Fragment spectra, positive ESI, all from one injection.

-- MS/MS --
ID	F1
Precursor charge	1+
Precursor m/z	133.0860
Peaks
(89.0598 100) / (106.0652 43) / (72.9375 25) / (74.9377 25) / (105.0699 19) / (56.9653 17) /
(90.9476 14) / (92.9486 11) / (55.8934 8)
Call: [M+H]+ of C6H12O3; best candidate, uncertain: Paraldehyde, CC1OC(C)OC(C)O1. Retention 2.1 min.

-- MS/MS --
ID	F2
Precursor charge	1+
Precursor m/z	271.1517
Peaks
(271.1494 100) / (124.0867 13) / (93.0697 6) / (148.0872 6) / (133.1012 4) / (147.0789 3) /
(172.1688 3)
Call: Fragments with one fitting formula: 148.0872 C8H10N3+, 124.0867 C6H10N3+, 93.0697 C7H9+. Candidate ion formulas, none certain: C10H19N6O3+ (88% of fragment height). Retention 2.9 min.

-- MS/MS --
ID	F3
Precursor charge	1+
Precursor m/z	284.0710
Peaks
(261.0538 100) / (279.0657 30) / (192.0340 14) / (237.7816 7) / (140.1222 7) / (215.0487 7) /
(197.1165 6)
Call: Reads as metal adduct ion. Confidence 0.72. Retention 1.1 min.

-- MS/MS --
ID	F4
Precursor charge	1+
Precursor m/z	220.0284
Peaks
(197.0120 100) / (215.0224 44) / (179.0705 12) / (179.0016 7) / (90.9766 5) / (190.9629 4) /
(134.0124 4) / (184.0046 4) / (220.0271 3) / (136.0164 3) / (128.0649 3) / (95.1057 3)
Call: Reads as metal adduct ion. Confidence 0.87. Retention 3.1 min.

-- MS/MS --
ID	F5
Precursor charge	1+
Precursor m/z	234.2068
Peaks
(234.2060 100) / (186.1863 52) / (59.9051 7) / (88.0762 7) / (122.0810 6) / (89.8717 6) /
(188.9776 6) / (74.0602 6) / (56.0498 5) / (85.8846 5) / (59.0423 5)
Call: Tentative composition C12H28NO3+. The call may need more than this one scan. Retention 3.6 min.

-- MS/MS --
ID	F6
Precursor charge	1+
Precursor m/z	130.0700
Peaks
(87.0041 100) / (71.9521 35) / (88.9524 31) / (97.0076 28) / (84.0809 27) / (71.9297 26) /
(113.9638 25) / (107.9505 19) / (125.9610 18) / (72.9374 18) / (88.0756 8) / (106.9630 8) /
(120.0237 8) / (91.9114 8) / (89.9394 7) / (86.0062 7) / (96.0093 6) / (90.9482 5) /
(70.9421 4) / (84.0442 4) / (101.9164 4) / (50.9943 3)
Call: Fragments with one fitting formula: 84.0809 C5H10N+. Retention 2.9 min.

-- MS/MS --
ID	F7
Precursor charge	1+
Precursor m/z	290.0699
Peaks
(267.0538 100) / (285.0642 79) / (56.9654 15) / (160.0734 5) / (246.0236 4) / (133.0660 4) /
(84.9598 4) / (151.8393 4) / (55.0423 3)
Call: Reads as calcium adduct ion (CaC13H16NO4+). Confidence 0.63. Retention 3.9 min.

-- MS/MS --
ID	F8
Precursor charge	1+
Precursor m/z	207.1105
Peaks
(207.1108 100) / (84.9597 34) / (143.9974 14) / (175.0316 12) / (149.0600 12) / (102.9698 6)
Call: Ion formula C9H16N2NaO2+; adduct and structure open. This ion alone may not settle the call. Retention 0.8 min.

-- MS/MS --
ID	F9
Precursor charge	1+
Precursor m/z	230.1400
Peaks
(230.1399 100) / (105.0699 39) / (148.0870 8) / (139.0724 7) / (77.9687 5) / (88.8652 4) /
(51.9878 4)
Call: Tentative composition C12H16N5+. Confidence 0.67. Retention 3.1 min.

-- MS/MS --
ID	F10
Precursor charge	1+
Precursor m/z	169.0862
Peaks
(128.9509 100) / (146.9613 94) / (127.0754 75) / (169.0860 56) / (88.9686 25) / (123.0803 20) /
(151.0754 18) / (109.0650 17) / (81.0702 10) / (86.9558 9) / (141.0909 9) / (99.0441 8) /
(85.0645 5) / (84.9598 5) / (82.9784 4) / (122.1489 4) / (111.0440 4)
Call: Losses from the precursor: H2O to 151.0754, C2H2O to 127.0754, CH2O2 to 123.0803, C2H4O2 to 109.0650. Ion formula C9H13O3+; adduct and structure open. Some main peaks are unassigned, so the spectrum may be mixed. Retention 1.9 min.

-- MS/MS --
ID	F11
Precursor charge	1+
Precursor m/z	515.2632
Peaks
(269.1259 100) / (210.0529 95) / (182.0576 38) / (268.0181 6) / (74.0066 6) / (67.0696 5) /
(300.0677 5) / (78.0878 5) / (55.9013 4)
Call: Assigned ions: 269.1259 C14H18N2NaO2+, 210.0529 C11H9NNaO2+, 182.0576 C10H9NNaO+. Tentative composition C28H36N4NaO4+. Confidence 0.53. Retention 1.6 min.

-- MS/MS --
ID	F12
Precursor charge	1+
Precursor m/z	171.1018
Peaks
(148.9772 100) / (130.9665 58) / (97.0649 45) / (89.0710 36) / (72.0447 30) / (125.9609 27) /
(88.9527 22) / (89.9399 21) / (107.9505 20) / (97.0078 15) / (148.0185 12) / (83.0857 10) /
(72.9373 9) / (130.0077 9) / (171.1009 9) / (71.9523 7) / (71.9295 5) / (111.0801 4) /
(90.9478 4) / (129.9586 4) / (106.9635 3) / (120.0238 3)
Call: Ion formula C9H15O3+; adduct and structure open. Some main peaks are unassigned, so the spectrum may be mixed. Retention 2.4 min.

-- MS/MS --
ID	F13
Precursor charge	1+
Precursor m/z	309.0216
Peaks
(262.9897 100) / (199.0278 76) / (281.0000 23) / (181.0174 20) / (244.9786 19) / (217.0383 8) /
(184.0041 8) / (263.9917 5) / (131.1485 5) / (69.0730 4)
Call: Reads as calcium adduct ion (CaC11H13N2O4S+). Confidence 0.67. Retention 2.3 min.

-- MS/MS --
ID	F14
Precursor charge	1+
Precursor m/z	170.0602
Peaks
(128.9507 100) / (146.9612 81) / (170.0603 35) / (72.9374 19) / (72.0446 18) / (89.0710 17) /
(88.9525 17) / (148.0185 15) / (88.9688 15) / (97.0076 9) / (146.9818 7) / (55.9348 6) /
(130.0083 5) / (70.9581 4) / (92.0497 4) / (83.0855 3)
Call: Ion formula C11H8NO+; adduct and structure open. Some main peaks are unassigned, so the spectrum may be mixed. Retention 1.6 min.

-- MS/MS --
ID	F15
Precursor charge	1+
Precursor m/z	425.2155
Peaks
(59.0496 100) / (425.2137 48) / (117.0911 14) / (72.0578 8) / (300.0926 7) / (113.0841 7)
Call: Fragments with one fitting formula: 117.0911 C6H13O2+, 59.0496 C3H7O+. Retention 4.2 min.

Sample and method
Species: Homo sapiens
Mass spectrometer: Q Exactive
Study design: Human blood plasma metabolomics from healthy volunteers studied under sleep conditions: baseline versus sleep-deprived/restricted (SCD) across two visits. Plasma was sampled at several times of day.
Material: blood plasma
Sampling clock time: 11:15
Clinical group: sleep deprivation
Extract: methanol-water (4:1)
Method: C18 positive mode Q Exactive
Time: Visit1
Study: ONR Primary - Human-Plasma
